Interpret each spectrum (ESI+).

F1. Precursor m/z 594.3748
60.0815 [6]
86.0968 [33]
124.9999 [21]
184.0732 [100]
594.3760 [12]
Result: Probably PC 21:1;O, C29H57NO9P, as [M]+. RT = 3.0 min.
Assigned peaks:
- 594.3760 precursor
- 184.0732 C5H15NO4P+
- 124.9999 C2H6O4P+
- 86.0968 C5H12N+
- 60.0815 C3H10N+

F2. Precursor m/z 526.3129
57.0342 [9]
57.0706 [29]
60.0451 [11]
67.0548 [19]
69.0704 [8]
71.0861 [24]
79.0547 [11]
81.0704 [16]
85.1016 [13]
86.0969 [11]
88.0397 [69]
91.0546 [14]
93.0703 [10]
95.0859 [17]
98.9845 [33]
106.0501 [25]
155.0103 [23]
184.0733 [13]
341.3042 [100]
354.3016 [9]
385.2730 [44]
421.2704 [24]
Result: Tentatively the lipid LPS 18:0 (C24H48NO9P, [M+H]+). RT = 3.0 min.
Assigned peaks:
- 421.2704 C21H42O6P+
- 385.2730 C18H42O6P+
- 354.3016 C21H40NO3+
- 341.3042 C21H41O3+
- 184.0733 C5H15NO4P+
- 155.0103 C3H8O5P+
- 106.0501 C3H8NO3+
- 98.9845 H4O4P+
- 95.0859 C7H11+
- 93.0703 C7H9+
- 91.0546 C7H7+
- 88.0397 C3H6NO2+
- 86.0969 C5H12N+
- 85.1016 C6H13+
- 81.0704 C6H9+
- 79.0547 C6H7+
- 71.0861 C5H11+
- 69.0704 C5H9+
- 67.0548 C5H7+
- 60.0451 C2H6NO+
- 57.0706 C4H9+
- 57.0342 C3H5O+

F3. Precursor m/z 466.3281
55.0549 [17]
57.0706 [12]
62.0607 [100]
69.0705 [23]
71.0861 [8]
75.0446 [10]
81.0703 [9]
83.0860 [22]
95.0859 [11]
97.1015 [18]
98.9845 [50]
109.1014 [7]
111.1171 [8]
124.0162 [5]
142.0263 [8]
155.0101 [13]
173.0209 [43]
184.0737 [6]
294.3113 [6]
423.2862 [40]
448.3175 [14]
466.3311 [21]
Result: Likely formula C23H48NO6P ([M+H]+, ion C23H49NO6P+). RT = 3.0 min.
Assigned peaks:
- 466.3311 precursor
- 448.3175 C23H47NO5P+ (H2O lost)
- 423.2862 C21H44O6P+ (C2H5N lost)
- 184.0737 C5H15NO4P+
- 173.0209 C3H10O6P+
- 155.0101 C3H8O5P+
- 142.0263 C2H9NO4P+
- 124.0162 C2H7NO3P+
- 111.1171 C8H15+
- 109.1014 C8H13+
- 98.9845 H4O4P+
- 97.1015 C7H13+
- 95.0859 C7H11+
- 83.0860 C6H11+
- 81.0703 C6H9+
- 75.0446 C3H7O2+
- 71.0861 C5H11+
- 69.0705 C5H9+
- 62.0607 C2H8NO+
- 57.0706 C4H9+
- 55.0549 C4H7+

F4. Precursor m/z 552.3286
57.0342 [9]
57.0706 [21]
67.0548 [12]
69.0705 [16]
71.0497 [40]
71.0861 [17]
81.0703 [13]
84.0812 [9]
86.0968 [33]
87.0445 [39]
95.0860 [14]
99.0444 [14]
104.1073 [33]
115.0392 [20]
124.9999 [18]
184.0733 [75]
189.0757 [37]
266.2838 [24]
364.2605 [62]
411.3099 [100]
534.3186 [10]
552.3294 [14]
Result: Best ion formula, uncertain: C26H51NO9P+. RT = 3.0 min.
Assigned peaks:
- 552.3294 precursor
- 534.3186 C26H49NO8P+ (H2O lost)
- 411.3099 C24H43O5+
- 364.2605 C18H39NO4P+
- 266.2838 C18H36N+
- 189.0757 C8H13O5+
- 184.0733 C5H15NO4P+
- 124.9999 C2H6O4P+
- 115.0392 C5H7O3+
- 104.1073 C5H14NO+
- 99.0444 C5H7O2+
- 95.0860 C7H11+
- 87.0445 C4H7O2+
- 86.0968 C5H12N+
- 84.0812 C5H10N+
- 81.0703 C6H9+
- 71.0861 C5H11+
- 71.0497 C4H7O+
- 69.0705 C5H9+
- 67.0548 C5H7+
- 57.0706 C4H9+
- 57.0342 C3H5O+

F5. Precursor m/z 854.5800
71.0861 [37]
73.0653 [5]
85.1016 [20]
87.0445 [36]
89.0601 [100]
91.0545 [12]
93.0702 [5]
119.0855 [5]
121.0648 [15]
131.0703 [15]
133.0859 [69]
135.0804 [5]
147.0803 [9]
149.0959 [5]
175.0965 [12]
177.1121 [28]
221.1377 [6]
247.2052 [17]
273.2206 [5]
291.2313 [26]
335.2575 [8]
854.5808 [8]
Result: [M+NH4]+ of C43H80O15; a weak lead is CCCCCCCCCc1ccc(OCCOCCOCCOCCOCCOCCOCCOCCOCCOCCOCCOCCOCCOCCO)cc1 or something close to it. RT = 3.0 min.
Chance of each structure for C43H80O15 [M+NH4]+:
- CCCCCCCCCc1ccc(OCCOCCOCCOCCOCCOCCOCCOCCOCCOCCOCCOCCOCCOCCO)cc1: 33%
- CCC(C)CCC(CC)c1ccc(OCCOCCOCCOCCOCCOCCOCCOCCOCCOCCOCCOCCOCCOCCO)cc1: 6%
- CCCCCCC(C)(C)c1ccc(OCCOCCOCCOCCOCCOCCOCCOCCOCCOCCOCCOCCOCCOCCO)cc1: 4%
- not listed: 57%
Assigned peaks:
- 854.5808 precursor
- 335.2575 C21H35O3+
- 291.2313 C19H31O2+
- 273.2206 C19H29O+
- 247.2052 C17H27O+
- 221.1377 C10H21O5+
- 177.1121 C8H17O4+
- 175.0965 C8H15O4+
- 149.0959 C10H13O+
- 147.0803 C10H11O+
- 135.0804 C9H11O+
- 133.0859 C6H13O3+
- 131.0703 C6H11O3+
- 121.0648 C8H9O+
- 119.0855 C9H11+
- 93.0702 C7H9+
- 91.0545 C7H7+
- 89.0601 C4H9O2+
- 87.0445 C4H7O2+
- 85.1016 C6H13+
- 73.0653 C4H9O+
- 71.0861 C5H11+

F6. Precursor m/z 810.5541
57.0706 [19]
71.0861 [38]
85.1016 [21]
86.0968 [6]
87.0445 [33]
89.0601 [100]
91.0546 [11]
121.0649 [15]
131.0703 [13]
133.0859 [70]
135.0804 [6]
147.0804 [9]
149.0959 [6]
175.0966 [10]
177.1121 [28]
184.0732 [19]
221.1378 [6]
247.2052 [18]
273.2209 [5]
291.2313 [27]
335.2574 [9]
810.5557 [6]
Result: [M+NH4]+ of C41H76O14, probably CCCCCCCCCc1ccc(OCCOCCOCCOCCOCCOCCOCCOCCOCCOCCOCCOCCOCCO)cc1. RT = 3.0 min.
Chance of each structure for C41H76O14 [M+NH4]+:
- CCCCCCCCCc1ccc(OCCOCCOCCOCCOCCOCCOCCOCCOCCOCCOCCOCCOCCO)cc1: 78%
- not listed: 22%
Assigned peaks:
- 810.5557 precursor
- 335.2574 C21H35O3+ from *CCOCCOCCOc1ccc(CCCCCCCCC)cc1
- 291.2313 C19H31O2+ from *CCOCCOc1ccc(CCCCCCCCC)cc1
- 273.2209 C19H29O+
- 247.2052 C17H27O+ from *CCOc1ccc(CCCCCCCCC)cc1
- 221.1378 C10H21O5+ from *CCOCCOCCOCCOCCO
- 184.0732 C9H12O4+•
- 177.1121 C8H17O4+ from *CCOCCOCCOCCO
- 175.0966 C8H15O4+
- 149.0959 C10H13O+
- 147.0804 C10H11O+
- 135.0804 C9H11O+
- 133.0859 C6H13O3+ from *CCOCCOCCO
- 131.0703 C6H11O3+
- 121.0649 C8H9O+
- 91.0546 C7H7+ benzyl/tropylium
- 89.0601 C4H9O2+ from *CCOCCO
- 87.0445 C4H7O2+
- 85.1016 C6H13+ from *CCCCCC
- 71.0861 C5H11+ from *CCCCC
- 57.0706 C4H9+ from *CCCC

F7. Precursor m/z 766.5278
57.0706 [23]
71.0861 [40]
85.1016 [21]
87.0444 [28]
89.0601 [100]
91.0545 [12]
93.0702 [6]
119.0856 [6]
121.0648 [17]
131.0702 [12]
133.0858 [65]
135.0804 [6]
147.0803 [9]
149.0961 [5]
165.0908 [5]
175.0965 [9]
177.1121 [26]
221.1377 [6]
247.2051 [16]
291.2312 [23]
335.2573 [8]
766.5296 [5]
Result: [M+NH4]+ of C39H72O13; a weak lead is CCCCCCCCCc1ccc(OCCOCCOCCOCCOCCOCCOCCOCCOCCOCCOCCOCCO)cc1 or something close to it. RT = 3.0 min.
Chance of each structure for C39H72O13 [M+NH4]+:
- CCCCCCCCCc1ccc(OCCOCCOCCOCCOCCOCCOCCOCCOCCOCCOCCOCCO)cc1: 33%
- CCCCCCC(C)(C)c1ccc(OCCOCCOCCOCCOCCOCCOCCOCCOCCOCCOCCOCCO)cc1: 4%
- not listed: 63%
Assigned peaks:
- 766.5296 precursor
- 335.2573 C21H35O3+
- 291.2312 C19H31O2+
- 247.2051 C17H27O+
- 221.1377 C10H21O5+
- 177.1121 C8H17O4+
- 175.0965 C8H15O4+
- 165.0908 C10H13O2+
- 149.0961 C10H13O+
- 147.0803 C10H11O+
- 135.0804 C9H11O+
- 133.0858 C6H13O3+
- 131.0702 C6H11O3+
- 121.0648 C8H9O+
- 119.0856 C9H11+
- 93.0702 C7H9+
- 91.0545 C7H7+
- 89.0601 C4H9O2+
- 87.0444 C4H7O2+
- 85.1016 C6H13+
- 71.0861 C5H11+
- 57.0706 C4H9+

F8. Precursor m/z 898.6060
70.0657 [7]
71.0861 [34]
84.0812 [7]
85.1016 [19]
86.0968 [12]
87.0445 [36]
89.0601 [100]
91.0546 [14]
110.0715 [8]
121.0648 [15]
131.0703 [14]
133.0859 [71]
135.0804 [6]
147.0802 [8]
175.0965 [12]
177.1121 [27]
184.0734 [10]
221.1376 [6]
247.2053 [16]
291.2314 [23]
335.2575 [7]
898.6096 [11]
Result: [M+NH4]+ of C45H84O16; a weak lead is CCCCCCCCCc1ccc(OCCOCCOCCOCCOCCOCCOCCOCCOCCOCCOCCOCCOCCOCCOCCO)cc1 or something close to it. RT = 3.0 min.
Chance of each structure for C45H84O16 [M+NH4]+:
- CCCCCCCCCc1ccc(OCCOCCOCCOCCOCCOCCOCCOCCOCCOCCOCCOCCOCCOCCOCCO)cc1: 39%
- CCC(C)CCC(CC)c1ccc(OCCOCCOCCOCCOCCOCCOCCOCCOCCOCCOCCOCCOCCOCCOCCO)cc1: 4%
- not listed: 57%
Assigned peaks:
- 898.6096 precursor
- 335.2575 C21H35O3+
- 291.2314 C19H31O2+
- 247.2053 C17H27O+
- 221.1376 C10H21O5+
- 177.1121 C8H17O4+
- 175.0965 C8H15O4+
- 147.0802 C10H11O+
- 135.0804 C9H11O+
- 133.0859 C6H13O3+
- 131.0703 C6H11O3+
- 121.0648 C8H9O+
- 91.0546 C7H7+
- 89.0601 C4H9O2+
- 87.0445 C4H7O2+
- 85.1016 C6H13+
- 71.0861 C5H11+

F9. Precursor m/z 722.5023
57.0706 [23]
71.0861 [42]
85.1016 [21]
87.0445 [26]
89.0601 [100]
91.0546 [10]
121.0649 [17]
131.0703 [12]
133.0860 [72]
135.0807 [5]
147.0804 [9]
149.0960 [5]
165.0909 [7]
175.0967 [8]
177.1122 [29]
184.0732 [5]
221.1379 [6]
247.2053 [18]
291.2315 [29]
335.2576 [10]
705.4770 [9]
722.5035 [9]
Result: [M+NH4]+ of C37H68O12; a weak lead is CCCCCCCCCc1ccc(OCCOCCOCCOCCOCCOCCOCCOCCOCCOCCOCCO)cc1 or something close to it. Likely class: Phenol ethers. RT = 3.0 min.
Chance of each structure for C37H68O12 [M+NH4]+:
- CCCCCCCCCc1ccc(OCCOCCOCCOCCOCCOCCOCCOCCOCCOCCOCCO)cc1: 37%
- CCCCCCC(C)(C)c1ccc(OCCOCCOCCOCCOCCOCCOCCOCCOCCOCCOCCO)cc1: 11%
- CCC(C)CCC(CC)c1ccc(OCCOCCOCCOCCOCCOCCOCCOCCOCCOCCOCCO)cc1: 6%
- not listed: 46%
Assigned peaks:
- 722.5035 precursor
- 705.4770 C37H69O12+ (NH3 lost)
- 335.2576 C21H35O3+
- 291.2315 C19H31O2+
- 247.2053 C17H27O+
- 221.1379 C10H21O5+
- 177.1122 C8H17O4+
- 175.0967 C8H15O4+
- 165.0909 C10H13O2+
- 149.0960 C10H13O+
- 147.0804 C10H11O+
- 135.0807 C9H11O+
- 133.0860 C6H13O3+
- 131.0703 C6H11O3+
- 121.0649 C8H9O+
- 91.0546 C7H7+
- 89.0601 C4H9O2+
- 87.0445 C4H7O2+
- 85.1016 C6H13+
- 71.0861 C5H11+
- 57.0706 C4H9+

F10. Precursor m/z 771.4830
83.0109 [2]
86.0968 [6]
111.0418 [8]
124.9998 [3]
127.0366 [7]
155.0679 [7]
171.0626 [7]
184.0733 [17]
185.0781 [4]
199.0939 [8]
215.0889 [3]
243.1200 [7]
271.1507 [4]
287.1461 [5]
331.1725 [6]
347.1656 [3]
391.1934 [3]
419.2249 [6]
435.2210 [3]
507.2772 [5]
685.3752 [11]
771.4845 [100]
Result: By mass alone: 86.0968 C5H12N+. RT = 3.0 min

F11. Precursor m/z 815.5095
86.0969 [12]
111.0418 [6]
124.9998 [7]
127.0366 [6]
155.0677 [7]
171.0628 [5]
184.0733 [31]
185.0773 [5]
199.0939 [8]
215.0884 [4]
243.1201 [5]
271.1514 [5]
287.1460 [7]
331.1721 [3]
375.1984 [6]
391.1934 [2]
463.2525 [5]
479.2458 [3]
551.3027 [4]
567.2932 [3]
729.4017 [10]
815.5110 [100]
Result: By mass alone: 86.0969 C5H12N+. RT = 3.0 min

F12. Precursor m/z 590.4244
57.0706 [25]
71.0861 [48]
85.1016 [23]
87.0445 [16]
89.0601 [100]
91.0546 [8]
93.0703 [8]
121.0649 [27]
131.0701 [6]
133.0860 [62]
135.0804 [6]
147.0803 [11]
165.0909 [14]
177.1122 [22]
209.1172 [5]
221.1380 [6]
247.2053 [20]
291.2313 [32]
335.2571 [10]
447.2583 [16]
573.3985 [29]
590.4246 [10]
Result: [M+NH4]+ of C31H56O9; a weak lead is CCCCCCCCCc1ccc(OCCOCCOCCOCCOCCOCCOCCOCCO)cc1 or something close to it. RT = 3.0 min.
Chance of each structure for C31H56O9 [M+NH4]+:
- CCCCCCCCCc1ccc(OCCOCCOCCOCCOCCOCCOCCOCCO)cc1: 30%
- CCCCCCC(C)(C)c1ccc(OCCOCCOCCOCCOCCOCCOCCOCCO)cc1: 20%
- not listed: 50%
Assigned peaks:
- 590.4246 precursor
- 573.3985 C31H57O9+ (NH3 lost)
- 447.2583 C22H39O9+
- 291.2313 C19H31O2+
- 247.2053 C17H27O+
- 209.1172 C12H17O3+
- 165.0909 C10H13O2+
- 147.0803 C10H11O+
- 135.0804 C9H11O+
- 131.0701 C6H11O3+
- 121.0649 C8H9O+
- 93.0703 C7H9+
- 91.0546 C7H7+
- 87.0445 C4H7O2+
- 85.1016 C6H13+
- 71.0861 C5H11+
- 57.0706 C4H9+

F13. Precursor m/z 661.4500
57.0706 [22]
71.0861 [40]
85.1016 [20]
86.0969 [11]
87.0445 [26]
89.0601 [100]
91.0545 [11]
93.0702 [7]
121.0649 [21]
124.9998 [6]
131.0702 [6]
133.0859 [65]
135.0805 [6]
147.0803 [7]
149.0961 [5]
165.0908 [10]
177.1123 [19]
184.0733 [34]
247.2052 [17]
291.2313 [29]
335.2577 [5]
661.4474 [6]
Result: By mass alone: 93.0702 C7H9+, 91.0545 C7H7+, 89.0601 C4H9O2+, 87.0445 C4H7O2+, 86.0969 C5H12N+, 85.1016 C6H13+, 71.0861 C5H11+, 57.0706 C4H9+. Often a marker: 89.0601 (polyethylene glycol unit); isomers are possible. RT = 3.0 min

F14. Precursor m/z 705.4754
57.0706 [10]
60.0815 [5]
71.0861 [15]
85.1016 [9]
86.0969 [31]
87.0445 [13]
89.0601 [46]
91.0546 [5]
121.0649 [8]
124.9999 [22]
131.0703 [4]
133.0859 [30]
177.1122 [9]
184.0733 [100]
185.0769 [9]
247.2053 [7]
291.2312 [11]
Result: By mass alone: 89.0601 C4H9O2+, 87.0445 C4H7O2+, 86.0969 C5H12N+, 85.1016 C6H13+, 71.0861 C5H11+, 57.0706 C4H9+. Often a marker: 89.0601 (polyethylene glycol unit); isomers are possible. RT = 3.0 min

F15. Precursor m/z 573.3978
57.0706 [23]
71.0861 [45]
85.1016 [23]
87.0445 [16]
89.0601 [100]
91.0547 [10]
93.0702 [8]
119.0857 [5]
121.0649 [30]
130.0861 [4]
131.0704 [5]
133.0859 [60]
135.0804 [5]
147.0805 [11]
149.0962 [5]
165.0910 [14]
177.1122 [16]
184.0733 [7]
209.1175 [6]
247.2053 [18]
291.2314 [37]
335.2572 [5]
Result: [M+H]+ of C31H56O9; a weak lead is CCCCCCCCCc1ccc(OCCOCCOCCOCCOCCOCCOCCOCCO)cc1 or something close to it. Likely class: Phenol ethers. RT = 3.0 min.
Chance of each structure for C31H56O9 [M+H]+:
- CCCCCCCCCc1ccc(OCCOCCOCCOCCOCCOCCOCCOCCO)cc1: 25%
- CCCCCCC(C)(C)c1ccc(OCCOCCOCCOCCOCCOCCOCCOCCO)cc1: 6%
- CCC(C)CCC(CC)c1ccc(OCCOCCOCCOCCOCCOCCOCCOCCO)cc1: 3%
- not listed: 66%
Assigned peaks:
- 335.2572 C21H35O3+
- 291.2314 C19H31O2+
- 247.2053 C17H27O+
- 209.1175 C12H17O3+
- 165.0910 C10H13O2+
- 149.0962 C10H13O+
- 147.0805 C10H11O+
- 135.0804 C9H11O+
- 131.0704 C6H11O3+
- 121.0649 C8H9O+
- 119.0857 C9H11+
- 93.0702 C7H9+
- 91.0547 C7H7+
- 87.0445 C4H7O2+
- 85.1016 C6H13+
- 71.0861 C5H11+
- 57.0706 C4H9+

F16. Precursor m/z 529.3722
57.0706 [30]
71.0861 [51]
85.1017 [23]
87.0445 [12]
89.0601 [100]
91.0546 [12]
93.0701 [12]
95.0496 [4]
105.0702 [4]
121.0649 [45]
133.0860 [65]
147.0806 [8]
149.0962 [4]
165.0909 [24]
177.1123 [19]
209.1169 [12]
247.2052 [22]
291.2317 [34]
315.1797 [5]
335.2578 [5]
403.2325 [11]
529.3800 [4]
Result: Likely formula C29H52O8 ([M+H]+, ion C29H53O8+). RT = 3.0 min.
Chance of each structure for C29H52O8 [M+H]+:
- CCCCCCCCCc1ccc(OCCOCCOCCOCCOCCOCCOCCO)cc1: 22%
- CCCCCCC(C)(C)c1ccc(OCCOCCOCCOCCOCCOCCOCCO)cc1: 15%
- not listed: 63%
Assigned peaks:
- 529.3800 precursor
- 403.2325 C20H35O8+
- 335.2578 C21H35O3+
- 315.1797 C16H27O6+
- 291.2317 C19H31O2+
- 247.2052 C17H27O+
- 209.1169 C12H17O3+
- 165.0909 C10H13O2+
- 149.0962 C10H13O+
- 147.0806 C10H11O+
- 121.0649 C8H9O+
- 105.0702 C8H9+
- 95.0496 C6H7O+
- 93.0701 C7H9+
- 91.0546 C7H7+
- 87.0445 C4H7O2+
- 85.1017 C6H13+
- 71.0861 C5H11+
- 57.0706 C4H9+

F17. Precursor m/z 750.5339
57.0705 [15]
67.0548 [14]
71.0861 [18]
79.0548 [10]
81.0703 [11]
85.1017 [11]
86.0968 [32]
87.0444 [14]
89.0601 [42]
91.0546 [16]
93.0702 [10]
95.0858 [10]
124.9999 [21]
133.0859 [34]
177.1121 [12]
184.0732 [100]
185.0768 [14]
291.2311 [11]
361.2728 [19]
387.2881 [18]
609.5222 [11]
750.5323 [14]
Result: By mass alone: 95.0858 C7H11+, 93.0702 C7H9+, 91.0546 C7H7+, 89.0601 C4H9O2+, 87.0444 C4H7O2+, 86.0968 C5H12N+, 85.1017 C6H13+, 81.0703 C6H9+, 79.0548 C6H7+, 71.0861 C5H11+, 67.0548 C5H7+, 57.0705 C4H9+. Often a marker: 91.0546 (benzyl or tropylium), 89.0601 (polyethylene glycol unit); isomers are possible. RT = 3.0 min

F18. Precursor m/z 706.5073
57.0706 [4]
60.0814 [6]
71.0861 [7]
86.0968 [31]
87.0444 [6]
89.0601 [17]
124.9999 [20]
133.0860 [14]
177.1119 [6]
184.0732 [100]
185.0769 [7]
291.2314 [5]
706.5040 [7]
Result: By mass alone: 89.0601 C4H9O2+, 87.0444 C4H7O2+, 86.0968 C5H12N+, 71.0861 C5H11+, 60.0814 C3H10N+. Often a marker: 89.0601 (polyethylene glycol unit); isomers are possible. RT = 3.0 min

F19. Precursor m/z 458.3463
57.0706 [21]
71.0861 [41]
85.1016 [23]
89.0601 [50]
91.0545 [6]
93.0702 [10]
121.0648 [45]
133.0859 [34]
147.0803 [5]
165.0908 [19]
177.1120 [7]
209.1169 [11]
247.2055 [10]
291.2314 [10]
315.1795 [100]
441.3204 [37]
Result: [M+NH4]+ of C25H44O6; a weak lead is CCCCCCCCCc1ccc(OCCOCCOCCOCCOCCO)cc1 or something close to it. RT = 3.0 min.
Chance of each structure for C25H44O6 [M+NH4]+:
- CCCCCCC(C)(C)c1ccc(OCCOCCOCCOCCOCCO)cc1: 28%
- CCCCCCCCCc1ccc(OCCOCCOCCOCCOCCO)cc1: 14%
- not listed: 58%
Assigned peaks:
- 441.3204 C25H45O6+ (NH3 lost)
- 315.1795 C16H27O6+
- 247.2055 C17H27O+
- 209.1169 C12H17O3+
- 165.0908 C10H13O2+
- 147.0803 C10H11O+
- 121.0648 C8H9O+
- 93.0702 C7H9+
- 91.0545 C7H7+
- 85.1016 C6H13+
- 71.0861 C5H11+
- 57.0706 C4H9+

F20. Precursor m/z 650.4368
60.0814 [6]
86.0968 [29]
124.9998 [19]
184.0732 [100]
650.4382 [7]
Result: Probably PC 25:1;O, C33H65NO9P, as [M]+. RT = 3.1 min.
Assigned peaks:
- 650.4382 precursor
- 184.0732 C5H15NO4P+
- 124.9998 C2H6O4P+
- 86.0968 C5H12N+
- 60.0814 C3H10N+

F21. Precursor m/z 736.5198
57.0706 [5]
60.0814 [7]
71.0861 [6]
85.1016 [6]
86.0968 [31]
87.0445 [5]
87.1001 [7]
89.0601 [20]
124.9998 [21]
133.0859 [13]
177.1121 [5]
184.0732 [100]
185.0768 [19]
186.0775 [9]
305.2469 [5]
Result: By mass alone: 89.0601 C4H9O2+, 86.0968 C5H12N+, 85.1016 C6H13+, 71.0861 C5H11+, 60.0814 C3H10N+. Often a marker: 89.0601 (polyethylene glycol unit); isomers are possible. RT = 3.1 min

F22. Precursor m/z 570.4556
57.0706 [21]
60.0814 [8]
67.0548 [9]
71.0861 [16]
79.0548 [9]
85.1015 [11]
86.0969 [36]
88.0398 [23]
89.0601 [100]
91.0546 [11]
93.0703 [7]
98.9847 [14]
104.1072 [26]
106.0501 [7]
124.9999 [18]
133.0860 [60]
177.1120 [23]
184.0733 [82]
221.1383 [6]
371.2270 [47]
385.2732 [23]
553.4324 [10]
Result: By mass alone: 106.0501 C3H8NO3+, 104.1072 C5H14NO+, 93.0703 C7H9+, 91.0546 C7H7+, 89.0601 C4H9O2+, 88.0398 C3H6NO2+, 86.0969 C5H12N+, 85.1015 C6H13+, 79.0548 C6H7+, 71.0861 C5H11+, 67.0548 C5H7+, 60.0814 C3H10N+, 57.0706 C4H9+. Often a marker: 104.1072 (choline), 89.0601 (polyethylene glycol unit); isomers are possible. RT = 3.1 min

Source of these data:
Species: Golden Syrian hamster
Mass spectrometer: Q Exactive Plus
Study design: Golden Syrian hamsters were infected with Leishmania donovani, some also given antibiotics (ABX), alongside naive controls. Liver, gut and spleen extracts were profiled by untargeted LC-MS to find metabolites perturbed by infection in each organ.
Treatment: no antibiotics
Method: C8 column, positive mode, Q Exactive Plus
Material: spleen
Health: infected with Leishmania donovani
Project: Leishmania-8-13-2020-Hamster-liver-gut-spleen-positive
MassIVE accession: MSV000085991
